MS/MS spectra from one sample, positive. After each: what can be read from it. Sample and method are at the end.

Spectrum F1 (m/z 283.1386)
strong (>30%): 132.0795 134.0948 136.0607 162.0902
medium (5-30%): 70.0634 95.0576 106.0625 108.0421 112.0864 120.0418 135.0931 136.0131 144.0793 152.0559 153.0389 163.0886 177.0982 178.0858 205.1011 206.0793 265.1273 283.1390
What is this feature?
Neutral losses: H2O to 265.1273. Ion C12H19N4O4+, likely [M+H]+ of C12H18N4O4; structure open. Likely class: Carboxylic acids and derivatives. A better scan would help confirm this. Observed at 0.5 min.

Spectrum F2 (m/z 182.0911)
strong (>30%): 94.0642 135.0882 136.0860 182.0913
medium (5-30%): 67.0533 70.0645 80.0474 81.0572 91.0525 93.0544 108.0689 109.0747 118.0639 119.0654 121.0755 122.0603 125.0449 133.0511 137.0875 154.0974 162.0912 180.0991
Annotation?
Neutral losses: CH2O2 to 136.0860. Ion formula probably C8H12N3O2+. Possibly formed in the source. Observed at 0.5 min.

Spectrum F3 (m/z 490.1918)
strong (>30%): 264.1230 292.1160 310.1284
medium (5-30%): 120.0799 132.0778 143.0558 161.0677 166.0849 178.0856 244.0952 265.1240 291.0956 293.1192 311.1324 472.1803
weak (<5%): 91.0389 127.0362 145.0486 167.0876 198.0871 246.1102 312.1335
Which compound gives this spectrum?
Neutral losses: H2O to 472.1803, C6H12O6 to 310.1284, C12H20O10 to 166.0849. Main product ions: 292.1160 C15H18NO5+, 166.0849 C9H12NO2+, 120.0799 C8H10N+. Ion C21H32NO12+, likely [M+H]+ of C21H31NO12; structure open. Observed at 0.6 min.

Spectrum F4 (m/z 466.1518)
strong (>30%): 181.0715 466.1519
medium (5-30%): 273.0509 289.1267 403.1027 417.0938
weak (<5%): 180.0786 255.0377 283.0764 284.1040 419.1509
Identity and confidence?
Candidate ion formulas, none certain: C22H28NO8S+, score 0.28. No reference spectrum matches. Observed at 0.7 min.

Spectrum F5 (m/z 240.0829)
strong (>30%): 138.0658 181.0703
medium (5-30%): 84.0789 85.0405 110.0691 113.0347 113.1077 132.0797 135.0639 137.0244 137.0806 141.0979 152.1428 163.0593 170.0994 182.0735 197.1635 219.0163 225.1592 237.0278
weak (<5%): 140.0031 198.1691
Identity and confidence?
Formula: undetermined. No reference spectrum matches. Observed at 0.7 min.

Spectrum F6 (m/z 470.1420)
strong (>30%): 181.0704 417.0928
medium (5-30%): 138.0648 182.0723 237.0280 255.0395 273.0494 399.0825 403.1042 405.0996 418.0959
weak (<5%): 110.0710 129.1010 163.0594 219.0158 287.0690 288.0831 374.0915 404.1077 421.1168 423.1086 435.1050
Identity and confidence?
Formula: undetermined. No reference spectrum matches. Observed at 0.7 min.

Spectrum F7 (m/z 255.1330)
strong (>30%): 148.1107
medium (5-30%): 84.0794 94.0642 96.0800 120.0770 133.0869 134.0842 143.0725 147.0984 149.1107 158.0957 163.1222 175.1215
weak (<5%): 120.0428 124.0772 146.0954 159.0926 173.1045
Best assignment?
Peaks explained: 175.1215 C11H15N2+, 158.0957 C11H12N+, 148.1107 C10H14N+, 96.0800 C6H10N+. Ion C12H19N2O4+, likely [M+H]+ of C12H18N2O4; structure open. Observed at 0.8 min.
Candidates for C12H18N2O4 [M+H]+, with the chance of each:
pyrraline, NC(CCCCn1c(C=O)ccc1CO)C(=O)O, p=0.30
not listed, p=0.70

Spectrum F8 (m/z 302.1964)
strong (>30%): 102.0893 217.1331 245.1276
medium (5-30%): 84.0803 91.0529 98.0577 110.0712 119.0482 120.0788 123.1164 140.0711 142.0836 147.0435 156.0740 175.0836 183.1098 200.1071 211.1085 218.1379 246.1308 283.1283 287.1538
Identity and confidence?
Ion formula probably C15H28NO5+. A better scan would help confirm this. Observed at 0.9 min.

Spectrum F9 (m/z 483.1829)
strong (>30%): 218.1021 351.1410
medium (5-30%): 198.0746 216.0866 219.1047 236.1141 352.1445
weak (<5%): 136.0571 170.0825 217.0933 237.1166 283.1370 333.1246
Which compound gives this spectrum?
Neutral losses: C5H8O4 to 351.1410. Peaks explained: 218.1021 C10H12N5O+, 216.0866 C10H10N5O+. Ion C19H27N6O9+, likely [M+H]+ of C19H26N6O9; structure open. Observed at 1.4 min.
Candidates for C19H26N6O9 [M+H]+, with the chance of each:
O=C(O)CC(NC(=O)CCCCNc1ncnc2c1ncn2C1OC(CO)C(O)C1O)C(=O)O (in silico), p=0.13
not listed, p=0.87

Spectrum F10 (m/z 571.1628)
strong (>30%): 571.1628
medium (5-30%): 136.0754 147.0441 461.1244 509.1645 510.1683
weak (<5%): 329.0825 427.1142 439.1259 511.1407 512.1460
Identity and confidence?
Neutral losses: C2H4O2 to 511.1407. Small ions: 136.0754 C8H10NO+. Possible markers: 136.0754 (tyrosine immonium). Formula: undetermined. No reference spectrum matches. Observed at 2.9 min.

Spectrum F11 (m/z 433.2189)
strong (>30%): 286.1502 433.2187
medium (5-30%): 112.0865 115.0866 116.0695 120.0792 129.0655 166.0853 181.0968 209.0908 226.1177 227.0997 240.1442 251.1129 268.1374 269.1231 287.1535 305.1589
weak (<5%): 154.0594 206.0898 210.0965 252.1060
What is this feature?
Small ions: 120.0792 C8H10N+, 116.0695 C5H10NO2+. Possible markers: 120.0792 (phenylalanine immonium). Formula: undetermined. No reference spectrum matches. Observed at 2.9 min.

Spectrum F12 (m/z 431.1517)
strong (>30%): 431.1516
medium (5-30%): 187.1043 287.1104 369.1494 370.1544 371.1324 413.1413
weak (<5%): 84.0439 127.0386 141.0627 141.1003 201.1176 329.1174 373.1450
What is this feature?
Small ions: 127.0386 C6H7O3+, 84.0439 C4H6NO+. Formula: undetermined. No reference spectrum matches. Observed at 3.0 min.

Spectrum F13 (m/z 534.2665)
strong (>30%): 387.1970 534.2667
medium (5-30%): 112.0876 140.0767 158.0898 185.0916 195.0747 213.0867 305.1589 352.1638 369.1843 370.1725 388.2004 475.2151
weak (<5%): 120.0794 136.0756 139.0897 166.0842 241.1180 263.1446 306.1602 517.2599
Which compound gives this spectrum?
Small ions: 120.0794 C8H10N+. Formula: undetermined. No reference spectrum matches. Observed at 3.1 min.

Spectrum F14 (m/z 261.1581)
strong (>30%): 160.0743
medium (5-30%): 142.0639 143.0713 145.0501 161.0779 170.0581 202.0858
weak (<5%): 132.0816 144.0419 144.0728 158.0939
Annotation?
Main product ions: 160.0743 C10H10NO+, 142.0639 C10H8N+. [M]+ of C15H21N2O2; best candidate, uncertain: COC(=O)C(Cc1c[nH]c2ccccc12)[N+](C)(C)C. Observed at 3.3 min.
Candidates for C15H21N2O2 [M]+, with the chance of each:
COC(=O)C(Cc1c[nH]c2ccccc12)[N+](C)(C)C, p=0.55
not listed, p=0.45

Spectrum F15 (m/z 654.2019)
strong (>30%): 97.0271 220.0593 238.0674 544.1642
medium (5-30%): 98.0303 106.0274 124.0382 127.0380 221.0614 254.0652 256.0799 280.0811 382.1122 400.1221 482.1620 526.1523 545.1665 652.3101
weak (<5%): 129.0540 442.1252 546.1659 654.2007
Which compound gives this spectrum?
Ion formula probably C29H36NO16+. Observed at 3.5 min.

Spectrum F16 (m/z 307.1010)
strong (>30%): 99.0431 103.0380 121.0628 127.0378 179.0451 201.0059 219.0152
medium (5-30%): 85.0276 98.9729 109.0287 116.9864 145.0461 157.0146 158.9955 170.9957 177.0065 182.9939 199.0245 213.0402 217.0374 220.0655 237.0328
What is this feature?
Neutral losses: C6H12O6 to 127.0378. The ion is C12H19O9+. A better scan would help confirm this. Observed at 3.5 min.

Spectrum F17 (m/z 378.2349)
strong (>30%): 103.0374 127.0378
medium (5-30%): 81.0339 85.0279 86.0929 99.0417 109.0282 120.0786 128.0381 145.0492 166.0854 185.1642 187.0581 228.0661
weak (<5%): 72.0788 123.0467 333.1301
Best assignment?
Main product ions: 185.1642 C10H21N2O+, 127.0378 C6H7O3+, 120.0786 C8H10N+, 109.0282 C6H5O2+, 103.0374 C4H7O3+, 85.0279 C4H5O2+. Ion formula probably C20H32N3O4+. Observed at 3.9 min.

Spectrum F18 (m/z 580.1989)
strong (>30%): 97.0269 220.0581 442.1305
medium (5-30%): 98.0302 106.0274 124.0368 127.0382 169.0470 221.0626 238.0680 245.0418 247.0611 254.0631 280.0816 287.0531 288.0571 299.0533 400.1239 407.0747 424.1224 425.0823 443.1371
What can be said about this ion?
Fragments: 442.1305 C19H24NO11+, 287.0531 C15H11O6+, 254.0631 C11H12NO6+, 238.0680 C11H12NO5+, 220.0581 C11H10NO4+, 97.0269 C5H5O2+. Ion C27H34NO13+, likely [M+H]+ of C27H33NO13; structure open. Observed at 4.1 min.

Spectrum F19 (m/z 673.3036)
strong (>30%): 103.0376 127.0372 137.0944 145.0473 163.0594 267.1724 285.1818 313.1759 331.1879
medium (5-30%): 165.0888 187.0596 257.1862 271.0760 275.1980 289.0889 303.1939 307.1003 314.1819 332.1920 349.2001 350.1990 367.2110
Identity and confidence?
Neutral losses: C12H20O10 to 349.2001. Fragment formulas: 145.0473 C6H9O4+, 127.0372 C6H7O3+. Ion C32H49O15+, likely [M+H]+ of C32H48O15; structure open. Observed at 4.1 min.

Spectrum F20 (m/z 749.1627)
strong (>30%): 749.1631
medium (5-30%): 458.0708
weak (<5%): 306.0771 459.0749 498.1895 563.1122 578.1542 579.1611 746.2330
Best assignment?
Ion formula probably C37H37N2O9S3+. Likely class: Benzene and substituted derivatives. Observed at 4.4 min.

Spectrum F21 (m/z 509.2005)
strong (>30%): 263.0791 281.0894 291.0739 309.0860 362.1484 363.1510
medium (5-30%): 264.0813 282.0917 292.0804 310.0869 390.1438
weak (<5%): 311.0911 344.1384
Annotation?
Assigned ions: 309.0860 C17H13N2O4+, 291.0739 C17H11N2O3+, 281.0894 C16H13N2O3+, 263.0791 C16H11N2O2+. Ion C26H29N4O7+, likely [M+H]+ of C26H28N4O7; structure open. Observed at 5.2 min.
Candidates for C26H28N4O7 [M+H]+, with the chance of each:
CC(C)C(NC(=O)CN1C(=O)c2ccccc2N2C(=O)c3ccccc3C12)C(=O)NC(C(=O)O)C(C)O (in silico), p=0.11
CC(C)C(NC(=O)c1cc2c([nH]c3ccccc32)c(-c2ccc(CO)o2)n1)C(=O)NC(C(=O)O)C(C)O (in silico), p=0.03
not listed, p=0.86

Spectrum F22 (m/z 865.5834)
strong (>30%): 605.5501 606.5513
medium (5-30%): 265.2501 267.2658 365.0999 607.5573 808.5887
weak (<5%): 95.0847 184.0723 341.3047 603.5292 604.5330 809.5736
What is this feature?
Main product ions: 267.2658 C18H35O+, 265.2501 C18H33O+. The ion is C45H86O13P+. Observed at 9.1 min.

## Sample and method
Source given for the study: food metagenome
MS platform: maXis
Study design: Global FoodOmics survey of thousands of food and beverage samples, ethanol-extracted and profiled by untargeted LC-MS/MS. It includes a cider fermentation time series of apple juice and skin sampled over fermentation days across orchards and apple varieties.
Extract: ethanol-water
Method: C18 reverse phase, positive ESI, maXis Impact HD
Material: food
Study: GFOP - Food - Plate1-26;28
Keywords: Food, Global FoodOmics, GFOP, Beverage
MassIVE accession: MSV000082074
